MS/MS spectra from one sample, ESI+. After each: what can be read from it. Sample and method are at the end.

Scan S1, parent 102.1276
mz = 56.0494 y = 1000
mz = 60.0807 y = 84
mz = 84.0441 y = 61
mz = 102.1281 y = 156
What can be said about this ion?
Composition C6H16N+; not identified further. The spectrum may be mixed. Observed at 534 s. Energy setting: 50.

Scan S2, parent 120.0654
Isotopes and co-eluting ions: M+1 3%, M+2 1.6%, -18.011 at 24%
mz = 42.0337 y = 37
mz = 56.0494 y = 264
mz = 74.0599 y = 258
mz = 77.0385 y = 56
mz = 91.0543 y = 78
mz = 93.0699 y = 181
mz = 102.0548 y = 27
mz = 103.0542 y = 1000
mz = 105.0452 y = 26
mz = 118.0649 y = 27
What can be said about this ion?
Composition C4H10NO3+; not identified further. Observed at 535 s. Energy setting: 50.

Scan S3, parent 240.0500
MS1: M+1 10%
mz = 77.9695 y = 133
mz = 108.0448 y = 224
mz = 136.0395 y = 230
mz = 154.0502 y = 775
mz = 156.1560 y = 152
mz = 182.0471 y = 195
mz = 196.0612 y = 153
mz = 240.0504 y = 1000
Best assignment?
Ion C10H10NO6+, likely [M+H]+ of C10H9NO6; structure open. Estimated probability 0.75. Observed at 530 s. Energy setting: 50.
Assigned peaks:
  108.0448 C6H6NO+
  136.0395 C7H6NO2+
  154.0502 C7H8NO3+
  196.0612 C9H10NO4+
  240.0504 C10H10NO6+ precursor

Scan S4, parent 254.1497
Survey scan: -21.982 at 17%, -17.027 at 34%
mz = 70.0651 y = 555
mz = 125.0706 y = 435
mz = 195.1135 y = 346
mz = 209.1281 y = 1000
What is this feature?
Tentative composition C12H20N3O3+. Estimated probability 0.70. Observed at 536 s. Energy setting: 50.
Assigned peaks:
  70.0651 C4H8N+
  125.0706 C6H9N2O+
  195.1135 C10H15N2O2+
  209.1281 C11H17N2O2+

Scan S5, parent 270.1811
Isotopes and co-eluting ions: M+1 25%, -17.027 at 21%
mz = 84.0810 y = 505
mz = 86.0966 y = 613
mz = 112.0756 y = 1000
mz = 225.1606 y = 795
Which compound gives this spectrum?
Tentative composition C13H24N3O3+. Estimated probability 0.55. Observed at 535 s. Energy setting: 50.
Assigned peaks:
  84.0810 C5H10N+
  86.0966 C5H12N+
  112.0756 C6H10NO+
  225.1606 C12H21N2O2+

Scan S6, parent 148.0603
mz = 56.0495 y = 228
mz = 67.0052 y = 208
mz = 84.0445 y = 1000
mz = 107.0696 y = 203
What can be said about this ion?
Ion C5H10NO4+, likely [M+H]+ of C5H9NO4; structure open. Estimated probability 0.83. The spectrum may be mixed. Observed at 529 s. Energy setting: 50.
Assigned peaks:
  56.0495 C3H6N+
  67.0052 C3HNO+•
  84.0445 C4H6NO+
Ranked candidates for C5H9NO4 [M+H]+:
  32% glutamic acid, NC(CCC(=O)O)C(=O)O
  4% 4-Hydroxyglutamate semialdehyde, NC(CC(O)C=O)C(=O)O
  64% something else

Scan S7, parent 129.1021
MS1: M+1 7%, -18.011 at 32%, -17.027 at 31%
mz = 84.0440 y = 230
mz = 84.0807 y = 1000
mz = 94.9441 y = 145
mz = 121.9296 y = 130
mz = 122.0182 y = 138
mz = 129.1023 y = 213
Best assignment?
Ion C6H13N2O+, likely [M+H]+ of C6H12N2O; structure open. Estimated probability 0.73. Observed at 532 s. Energy setting: 50.
Assigned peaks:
  84.0440 C4H6NO+
  84.0807 C5H10N+
  129.1023 C6H13N2O+ precursor
Ranked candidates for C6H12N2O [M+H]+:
  25% NC1CCCCNC1=O
  75% something else

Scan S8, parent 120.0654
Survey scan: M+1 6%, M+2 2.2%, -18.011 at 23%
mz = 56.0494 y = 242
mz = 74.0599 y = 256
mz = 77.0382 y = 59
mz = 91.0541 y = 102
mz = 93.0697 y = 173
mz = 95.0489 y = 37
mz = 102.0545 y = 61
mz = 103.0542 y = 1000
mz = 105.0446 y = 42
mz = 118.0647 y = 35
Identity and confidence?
Composition C4H10NO3+; not identified further. Observed at 531 s. Energy setting: 50.

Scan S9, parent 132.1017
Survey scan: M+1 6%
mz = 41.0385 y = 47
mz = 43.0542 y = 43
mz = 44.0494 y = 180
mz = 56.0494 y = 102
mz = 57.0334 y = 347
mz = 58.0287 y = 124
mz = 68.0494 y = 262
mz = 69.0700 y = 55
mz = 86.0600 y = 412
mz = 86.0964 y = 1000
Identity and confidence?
Likely Leucine, CC(C)CC(N)C(=O)O or a close isomer (C6H13NO2, [M+H]+). Estimated probability 0.82. Observed at 530 s. Energy setting: 50.
Assigned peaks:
  41.0385 C3H5+
  43.0542 C3H7+
  44.0494 C2H6N+
  56.0494 C3H6N+
  57.0334 C3H5O+
  58.0287 C2H4NO+
  68.0494 C4H6N+
  69.0700 C5H9+
  86.0600 C4H8NO+
  86.0964 C5H12N+
Ranked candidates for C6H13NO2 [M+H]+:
  82% Leucine, CC(C)CC(N)C(=O)O
  18% something else

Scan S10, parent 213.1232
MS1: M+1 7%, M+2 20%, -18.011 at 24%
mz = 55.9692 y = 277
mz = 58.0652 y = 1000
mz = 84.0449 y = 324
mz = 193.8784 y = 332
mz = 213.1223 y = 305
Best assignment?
Tentative composition C10H17N2O3+. Estimated probability 0.54. Observed at 529 s. Energy setting: 50.
Assigned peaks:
  58.0652 C3H8N+
  84.0449 C4H6NO+
  213.1223 C10H17N2O3+ precursor

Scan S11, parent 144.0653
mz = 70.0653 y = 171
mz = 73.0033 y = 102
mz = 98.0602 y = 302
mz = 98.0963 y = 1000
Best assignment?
Ion C6H10NO3+, likely [M+H]+ of C6H9NO3; structure open. Some main peaks are unassigned, so the spectrum may be mixed. The spectrum may be mixed. Observed at 535 s. Energy setting: 50.

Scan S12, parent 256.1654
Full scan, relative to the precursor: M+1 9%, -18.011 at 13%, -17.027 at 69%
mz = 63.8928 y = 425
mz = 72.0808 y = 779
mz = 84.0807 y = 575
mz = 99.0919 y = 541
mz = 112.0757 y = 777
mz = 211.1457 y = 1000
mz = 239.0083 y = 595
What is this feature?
Tentative composition C12H22N3O3+. Estimated probability 0.72. Observed at 536 s. Energy setting: 50.
Assigned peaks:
  72.0808 C4H10N+
  84.0807 C5H10N+
  99.0919 C5H11N2+
  112.0757 C6H10NO+

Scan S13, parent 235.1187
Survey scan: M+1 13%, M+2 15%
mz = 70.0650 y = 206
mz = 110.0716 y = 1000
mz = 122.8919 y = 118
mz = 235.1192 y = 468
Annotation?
Likely Cyclo(his-pro), O=C1C(Cc2cnc[nH]2)N=C(O)C2CCCN12 (C11H14N4O2, [M+H]+). Likely class: Carboxylic acids and derivatives. Estimated probability 0.73. Observed at 532 s. Energy setting: 50.
Assigned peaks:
  70.0650 C4H8N+ pyrrolinium (proline/pyrrolidine immonium)
  110.0716 C5H8N3+ histidine immonium
  235.1192 C11H15N4O2+ precursor
Ranked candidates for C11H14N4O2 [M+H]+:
  73% Cyclo(his-pro), O=C1C(Cc2cnc[nH]2)N=C(O)C2CCCN12
  27% something else

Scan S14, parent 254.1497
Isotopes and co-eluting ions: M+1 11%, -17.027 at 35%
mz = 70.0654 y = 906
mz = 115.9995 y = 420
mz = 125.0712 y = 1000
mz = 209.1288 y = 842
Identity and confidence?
Composition C12H20N3O3+; not identified further. A better scan would help confirm this. Estimated probability 0.90. Observed at 530 s. Energy setting: 50.
Assigned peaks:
  70.0654 C4H8N+
  125.0712 C6H9N2O+
  209.1288 C11H17N2O2+

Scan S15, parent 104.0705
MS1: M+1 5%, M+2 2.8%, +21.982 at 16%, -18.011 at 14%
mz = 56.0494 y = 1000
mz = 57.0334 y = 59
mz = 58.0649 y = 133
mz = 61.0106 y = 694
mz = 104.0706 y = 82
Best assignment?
Ion C4H10NO2+, likely [M+H]+ of C4H9NO2; structure open. Estimated probability 0.86. Observed at 532 s. Energy setting: 50.
Assigned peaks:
  56.0494 C3H6N+
  57.0334 C3H5O+
  58.0649 C3H8N+
  104.0706 C4H10NO2+ precursor
Ranked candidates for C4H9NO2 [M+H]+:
  11% (3-aminooxetan-3-yl)methanol, NC1(CO)COC1
  89% something else

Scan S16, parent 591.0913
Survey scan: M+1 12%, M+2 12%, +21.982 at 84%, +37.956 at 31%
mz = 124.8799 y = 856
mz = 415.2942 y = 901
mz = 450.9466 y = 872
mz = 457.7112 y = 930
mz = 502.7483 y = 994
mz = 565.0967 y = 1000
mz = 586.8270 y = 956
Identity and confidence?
Reads as inorganic or metal-containing ion. Estimated probability 0.65. Observed at 531 s. Energy setting: 50.

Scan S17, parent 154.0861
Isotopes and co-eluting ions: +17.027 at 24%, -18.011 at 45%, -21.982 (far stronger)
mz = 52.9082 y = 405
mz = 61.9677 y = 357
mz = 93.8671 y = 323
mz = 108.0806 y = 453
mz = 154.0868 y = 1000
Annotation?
Ion C8H12NO2+, likely [M+H]+ of C8H11NO2; structure open. Observed at 535 s. Energy setting: 50.

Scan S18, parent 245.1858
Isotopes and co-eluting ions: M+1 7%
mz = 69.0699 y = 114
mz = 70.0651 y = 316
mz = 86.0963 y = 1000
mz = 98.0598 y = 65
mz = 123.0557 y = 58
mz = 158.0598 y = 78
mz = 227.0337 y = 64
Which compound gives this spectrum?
[M+H]+ of C12H24N2O3; a weak lead is H-Leu-Ile-OH, CCC(C)C(NC(=O)C(N)CC(C)C)C(=O)O or something close to it. Estimated probability 0.57. Observed at 529 s. Energy setting: 50.
Assigned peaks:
  69.0699 C5H9+
  70.0651 C4H8N+
  86.0963 C5H12N+
  98.0598 C5H8NO+
  123.0557 C6H7N2O+

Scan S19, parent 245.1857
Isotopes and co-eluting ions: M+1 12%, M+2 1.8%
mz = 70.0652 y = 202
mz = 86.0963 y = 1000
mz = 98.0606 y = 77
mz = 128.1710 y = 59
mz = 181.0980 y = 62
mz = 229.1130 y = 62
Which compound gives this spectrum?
[M+H]+ of C12H24N2O3; a weak lead is H-Leu-Ile-OH, CCC(C)C(NC(=O)C(N)CC(C)C)C(=O)O or something close to it. Likely class: Carboxylic acids and derivatives. Estimated probability 0.57. Observed at 533 s. Energy setting: 50.
Assigned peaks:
  70.0652 C4H8N+
  86.0963 C5H12N+
  98.0606 C5H8NO+

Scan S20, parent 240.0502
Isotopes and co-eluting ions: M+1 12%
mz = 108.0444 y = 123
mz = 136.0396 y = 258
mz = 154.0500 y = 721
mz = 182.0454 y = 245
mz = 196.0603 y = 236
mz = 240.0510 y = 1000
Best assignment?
Ion C10H10NO6+, likely [M+H]+ of C10H9NO6; structure open. Estimated probability 0.77. Observed at 534 s. Energy setting: 50.
Assigned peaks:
  108.0444 C6H6NO+
  136.0396 C7H6NO2+
  154.0500 C7H8NO3+
  182.0454 C8H8NO4+
  196.0603 C9H10NO4+
  240.0510 C10H10NO6+ precursor

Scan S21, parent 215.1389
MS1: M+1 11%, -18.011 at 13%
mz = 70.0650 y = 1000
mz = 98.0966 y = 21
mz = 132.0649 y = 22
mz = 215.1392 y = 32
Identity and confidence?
Likely H-Pro-Val-OH, CC(C)C(NC(=O)C1CCCN1)C(=O)O or a close isomer (C10H18N2O3, [M+H]+). Estimated probability 0.77. Observed at 531 s. Energy setting: 50.
Assigned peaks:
  70.0650 C4H8N+
  215.1392 C10H19N2O3+ precursor
Ranked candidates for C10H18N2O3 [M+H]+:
  77% H-Pro-Val-OH, CC(C)C(NC(=O)C1CCCN1)C(=O)O
  23% something else

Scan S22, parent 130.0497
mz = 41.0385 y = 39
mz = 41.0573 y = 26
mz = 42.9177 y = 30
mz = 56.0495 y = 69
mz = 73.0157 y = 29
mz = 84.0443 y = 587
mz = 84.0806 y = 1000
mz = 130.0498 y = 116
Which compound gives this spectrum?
Composition C5H8NO3+; not identified further. Some main peaks are unassigned, so the spectrum may be mixed. The spectrum may be mixed. Observed at 529 s. Energy setting: 50.

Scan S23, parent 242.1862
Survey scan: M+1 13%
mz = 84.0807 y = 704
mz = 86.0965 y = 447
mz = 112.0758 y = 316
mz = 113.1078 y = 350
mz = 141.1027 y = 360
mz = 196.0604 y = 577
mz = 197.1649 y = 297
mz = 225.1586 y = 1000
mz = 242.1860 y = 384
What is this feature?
Ion C12H24N3O2+, likely [M+H]+ of C12H23N3O2; structure open. Estimated probability 0.72. Observed at 533 s. Energy setting: 50.
Assigned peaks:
  84.0807 C5H10N+
  86.0965 C5H12N+
  112.0758 C6H10NO+
  113.1078 C6H13N2+
  141.1027 C7H13N2O+
  197.1649 C11H21N2O+
  242.1860 C12H24N3O2+ precursor
Ranked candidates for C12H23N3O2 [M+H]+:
  34% 3-(4-aminobutyl)-6-(2-methylpropyl)piperazine-2,5-dione, CC(C)CC1NC(=O)C(CCCCN)NC1=O
  12% 3-(4-aminobutyl)-6-[(2S)-butan-2-yl]piperazine-2,5-dione, CCC(C)C1NC(=O)C(CCCCN)NC1=O (in silico)
  54% something else

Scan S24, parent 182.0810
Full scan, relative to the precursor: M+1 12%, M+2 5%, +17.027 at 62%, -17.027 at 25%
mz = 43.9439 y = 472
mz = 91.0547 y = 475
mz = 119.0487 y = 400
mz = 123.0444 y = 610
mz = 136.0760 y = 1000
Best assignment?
Ion C9H12NO3+, likely [M+H]+ of C9H11NO3; structure open. Estimated probability 0.73. Observed at 532 s. Energy setting: 50.
Assigned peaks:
  91.0547 C7H7+
  119.0487 C8H7O+
  123.0444 C7H7O2+
  136.0760 C8H10NO+
Ranked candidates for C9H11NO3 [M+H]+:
  26% Tyrosine, NC(Cc1ccc(O)cc1)C(=O)O
  4% 3-Hydroxyphenylalanine, NC(Cc1cccc(O)c1)C(=O)O
  3% o-Tyrosine, NC(Cc1ccccc1O)C(=O)O
  67% something else

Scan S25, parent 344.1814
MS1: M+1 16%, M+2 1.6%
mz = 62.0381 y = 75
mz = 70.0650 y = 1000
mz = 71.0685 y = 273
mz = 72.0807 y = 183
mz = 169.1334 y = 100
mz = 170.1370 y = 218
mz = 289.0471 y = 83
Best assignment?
[M+H]+ of C15H25N3O6; a weak lead is Pro-Val-Glu, CC(C)C(NC(=O)C1CCCN1)C(=O)NC(CCC(=O)O)C(=O)O or something close to it. Estimated probability 0.70. Observed at 529 s. Energy setting: 50.
Assigned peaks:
  70.0650 C4H8N+
  72.0807 C4H10N+
  169.1334 C9H17N2O+
Ranked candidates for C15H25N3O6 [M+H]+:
  70% Pro-Val-Glu, CC(C)C(NC(=O)C1CCCN1)C(=O)NC(CCC(=O)O)C(=O)O
  30% something else

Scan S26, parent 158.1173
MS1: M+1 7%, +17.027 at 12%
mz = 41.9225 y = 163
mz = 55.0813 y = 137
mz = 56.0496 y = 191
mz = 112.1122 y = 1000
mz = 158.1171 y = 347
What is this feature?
Ion C8H16NO2+, likely [M+H]+ of C8H15NO2; structure open. Likely class: Carboxylic acids and derivatives. Estimated probability 0.73. Observed at 534 s. Energy setting: 50.
Assigned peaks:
  56.0496 C3H6N+
  112.1122 C7H14N+
  158.1171 C8H16NO2+ precursor

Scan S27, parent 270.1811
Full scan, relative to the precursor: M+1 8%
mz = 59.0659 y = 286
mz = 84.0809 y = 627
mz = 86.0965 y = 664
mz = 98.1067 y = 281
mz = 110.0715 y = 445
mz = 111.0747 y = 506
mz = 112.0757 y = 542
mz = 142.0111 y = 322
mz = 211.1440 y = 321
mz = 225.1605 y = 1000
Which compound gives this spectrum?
Tentative composition C13H24N3O3+. Estimated probability 0.58. Observed at 529 s. Energy setting: 50.
Assigned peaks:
  84.0809 C5H10N+
  86.0965 C5H12N+
  110.0715 C5H8N3+
  112.0757 C6H10NO+
  211.1440 C11H19N2O2+
  225.1605 C12H21N2O2+

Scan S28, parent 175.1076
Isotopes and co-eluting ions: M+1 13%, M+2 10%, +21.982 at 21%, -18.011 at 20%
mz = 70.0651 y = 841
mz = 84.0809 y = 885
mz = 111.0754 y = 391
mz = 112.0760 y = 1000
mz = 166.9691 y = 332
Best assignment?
Ion C7H15N2O3+, likely [M+H]+ of C7H14N2O3; structure open. Estimated probability 0.89. Observed at 535 s. Energy setting: 50.
Assigned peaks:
  70.0651 C4H8N+
  84.0809 C5H10N+
  112.0760 C6H10NO+
Ranked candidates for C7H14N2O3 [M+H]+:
  15% N-epsilon-Formyl-L-lysine, NC(CCCCNC=O)C(=O)O
  4% 2,5-diamino-6-oxoheptanoic acid, CC(=O)C(N)CCC(N)C(=O)O
  81% something else

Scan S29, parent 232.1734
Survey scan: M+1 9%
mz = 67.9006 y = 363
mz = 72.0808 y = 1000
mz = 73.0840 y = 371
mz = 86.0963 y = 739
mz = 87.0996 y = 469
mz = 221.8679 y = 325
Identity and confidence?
[M+H]+ of C11H22N2O3; a weak lead is ValylIsoleucine, CCC(C)C(NC(=O)C(N)C(C)C)C(=O)O or something close to it. Likely class: Carboxylic acids and derivatives. What was isolated is the M+1 isotope of that ion. Estimated probability 0.51. Observed at 534 s. Energy setting: 50.

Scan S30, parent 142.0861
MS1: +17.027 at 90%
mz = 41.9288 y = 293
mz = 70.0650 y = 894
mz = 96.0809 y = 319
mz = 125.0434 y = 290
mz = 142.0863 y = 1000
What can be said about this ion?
Ion C7H12NO2+, likely [M+H]+ of C7H11NO2; structure open. Estimated probability 0.73. Observed at 535 s. Energy setting: 50.
Assigned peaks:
  70.0650 C4H8N+
  96.0809 C6H10N+
  142.0863 C7H12NO2+ precursor

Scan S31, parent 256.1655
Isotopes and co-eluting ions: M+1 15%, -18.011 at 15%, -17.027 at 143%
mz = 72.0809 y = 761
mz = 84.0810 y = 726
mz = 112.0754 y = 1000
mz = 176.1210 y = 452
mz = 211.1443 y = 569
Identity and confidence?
Composition C12H22N3O3+; not identified further. A better scan would help confirm this. Estimated probability 0.97. Observed at 529 s. Energy setting: 50.
Assigned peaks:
  72.0809 C4H10N+
  84.0810 C5H10N+
  112.0754 C6H10NO+
  211.1443 C11H19N2O2+

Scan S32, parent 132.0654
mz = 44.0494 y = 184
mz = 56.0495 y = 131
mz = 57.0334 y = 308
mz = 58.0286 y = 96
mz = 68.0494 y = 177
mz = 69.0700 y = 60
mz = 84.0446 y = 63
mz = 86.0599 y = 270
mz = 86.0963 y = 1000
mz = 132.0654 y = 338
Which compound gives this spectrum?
Composition C5H10NO3+; not identified further. Estimated probability 0.99. The spectrum may be mixed. Observed at 530 s. Energy setting: 50.
Assigned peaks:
  44.0494 C2H6N+
  56.0495 C3H6N+
  57.0334 C3H5O+
  58.0286 C2H4NO+
  68.0494 C4H6N+
  84.0446 C4H6NO+
  86.0599 C4H8NO+
  132.0654 C5H10NO3+ precursor

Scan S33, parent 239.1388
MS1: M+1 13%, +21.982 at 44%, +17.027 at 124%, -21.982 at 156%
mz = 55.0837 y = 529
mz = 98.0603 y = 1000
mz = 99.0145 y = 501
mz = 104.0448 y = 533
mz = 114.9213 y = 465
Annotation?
Composition C12H19N2O3+; not identified further. A better scan would help confirm this. Some main peaks are unassigned, so the spectrum may be mixed. Observed at 530 s. Energy setting: 50.

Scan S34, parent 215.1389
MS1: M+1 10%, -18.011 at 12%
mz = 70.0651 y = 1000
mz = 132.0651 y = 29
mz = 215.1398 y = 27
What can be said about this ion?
Likely H-Pro-Val-OH, CC(C)C(NC(=O)C1CCCN1)C(=O)O or a close isomer (C10H18N2O3, [M+H]+). Likely class: Carboxylic acids and derivatives. Estimated probability 0.77. Observed at 535 s. Energy setting: 50.
Assigned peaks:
  70.0651 C4H8N+
  215.1398 C10H19N2O3+ precursor
Ranked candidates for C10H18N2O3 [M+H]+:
  77% H-Pro-Val-OH, CC(C)C(NC(=O)C1CCCN1)C(=O)O
  23% something else

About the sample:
Organism: Escherichia coli
Instrument: Thermo Orbitrap Exploris 240
Sample: material: culture supernatant; strain: clinical isolate; dose: 4x MIC; time: 4 h
Study: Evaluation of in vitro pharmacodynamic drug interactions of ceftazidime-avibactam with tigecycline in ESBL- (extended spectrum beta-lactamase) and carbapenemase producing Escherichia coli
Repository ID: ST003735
